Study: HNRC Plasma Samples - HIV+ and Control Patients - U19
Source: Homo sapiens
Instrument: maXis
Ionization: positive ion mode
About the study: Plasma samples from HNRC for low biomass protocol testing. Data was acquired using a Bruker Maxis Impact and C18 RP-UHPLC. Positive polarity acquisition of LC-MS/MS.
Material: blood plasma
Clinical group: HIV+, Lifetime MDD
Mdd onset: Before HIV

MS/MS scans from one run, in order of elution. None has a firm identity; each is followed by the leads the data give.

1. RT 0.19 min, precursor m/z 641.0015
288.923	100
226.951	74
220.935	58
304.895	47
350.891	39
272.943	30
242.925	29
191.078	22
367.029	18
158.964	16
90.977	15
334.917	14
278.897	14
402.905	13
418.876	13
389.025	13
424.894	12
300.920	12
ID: Likely inorganic or metal-containing ion.

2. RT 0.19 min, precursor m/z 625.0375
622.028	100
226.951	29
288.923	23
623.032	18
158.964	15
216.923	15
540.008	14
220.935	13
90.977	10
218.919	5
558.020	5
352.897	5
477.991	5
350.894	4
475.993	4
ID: Likely inorganic or metal-containing ion.

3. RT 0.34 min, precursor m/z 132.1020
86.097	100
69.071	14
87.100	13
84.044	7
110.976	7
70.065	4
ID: [M+H]+ of C6H13NO2; a weak lead is Leucine, CC(C)CC(N)C(=O)O or something close to it.
Peak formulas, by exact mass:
70.065: C4H8N+ (C2H6O2 lost)
84.044: C4H6NO+ (C2H8O lost)
86.097: C5H12N+ (CH2O2 lost)
Candidates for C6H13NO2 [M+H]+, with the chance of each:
Leucine, CC(C)CC(N)C(=O)O 62%
Isoleucine, CCC(C)C(N)C(=O)O 5%
none of these 33%
